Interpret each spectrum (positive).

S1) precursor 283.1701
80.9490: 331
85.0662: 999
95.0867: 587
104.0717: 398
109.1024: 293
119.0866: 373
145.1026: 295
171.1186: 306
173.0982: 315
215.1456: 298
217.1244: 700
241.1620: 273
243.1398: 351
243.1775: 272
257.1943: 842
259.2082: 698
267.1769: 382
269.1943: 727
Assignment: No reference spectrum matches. No confident formula. Elutes at 5.2 min.

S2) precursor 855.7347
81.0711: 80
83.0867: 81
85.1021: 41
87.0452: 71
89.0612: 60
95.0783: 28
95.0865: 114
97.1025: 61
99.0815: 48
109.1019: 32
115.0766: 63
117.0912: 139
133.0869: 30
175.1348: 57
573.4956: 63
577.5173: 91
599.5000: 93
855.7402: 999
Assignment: Best ion formula, uncertain: C53H98NaO6+. Elutes at 7.4 min.

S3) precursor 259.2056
81.0710: 19 C6H9+
83.0868: 31 C6H11+
95.0868: 43
97.1024: 21 C7H13+
109.1022: 16 C8H13+
121.1021: 19 C9H13+
133.1020: 17 C10H13+
135.0820: 21
149.0245: 20
149.0971: 16 C10H13O+
149.1332: 17 C11H17+
159.1181: 16 C12H15+
174.1291: 17
175.1118: 176 C12H15O+ (loss of C6H12)
176.1166: 16
241.1976: 19
243.2136: 41
259.2054: 999 C18H27O+ (precursor)
Assignment: C18H27O+; most likely C18H26O as [M+H]+. No structure assigned. Elutes at 5.6 min.

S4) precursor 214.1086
92.0374: 108 C5H4N2+•
107.0608: 98 C6H7N2+
122.0716: 176 C6H8N3+ (loss of C5H4N2)
132.0556: 290 C7H6N3+ (loss of C4H6N2)
133.0650: 241
134.0714: 274 C7H8N3+ (loss of C4H4N2)
146.0712: 141 C8H8N3+ (loss of C3H4N2)
147.0683: 137
150.1029: 105
173.0821: 999 C9H9N4+ (loss of C2H3N)
174.0782: 161 C8H8N5+ (loss of C3H4)
174.0920: 759
175.0996: 226
176.1074: 95
187.0979: 140 C10H11N4+ (loss of HCN)
188.0946: 119 C9H10N5+ (loss of C2H2)
188.1078: 121
214.1088: 405 C11H12N5+ (precursor)
Assignment: Best ion formula, uncertain: C11H12N5+. This spectrum alone may not be enough to confirm it. Elutes at 6.7 min.

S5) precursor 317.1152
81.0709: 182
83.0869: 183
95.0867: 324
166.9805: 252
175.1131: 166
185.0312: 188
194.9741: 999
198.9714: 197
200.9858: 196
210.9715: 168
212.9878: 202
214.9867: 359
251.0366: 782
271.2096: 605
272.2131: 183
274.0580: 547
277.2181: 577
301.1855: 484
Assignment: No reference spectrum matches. No confident formula. Elutes at 5.4 min.

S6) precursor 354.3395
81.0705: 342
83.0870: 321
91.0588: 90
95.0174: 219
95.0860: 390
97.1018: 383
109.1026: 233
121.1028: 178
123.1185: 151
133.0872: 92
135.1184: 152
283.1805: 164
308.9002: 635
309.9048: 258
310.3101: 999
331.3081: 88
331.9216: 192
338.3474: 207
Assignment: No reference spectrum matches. No confident formula. Fragments with one fitting formula: 97.1018 C7H13+, 95.0860 C7H11+, 81.0705 C6H9+. Elutes at 5.8 min.

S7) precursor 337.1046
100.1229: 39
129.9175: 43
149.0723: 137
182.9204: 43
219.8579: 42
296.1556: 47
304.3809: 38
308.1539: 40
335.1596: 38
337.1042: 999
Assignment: Composition C18H18NaO5+; not identified further. This ion alone may not settle the call. Elutes at 3.8 min.

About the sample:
MS platform: Q Exactive
Study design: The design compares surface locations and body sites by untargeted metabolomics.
Run type: blank
Dataset: MS Human habitat Group 3
Tags: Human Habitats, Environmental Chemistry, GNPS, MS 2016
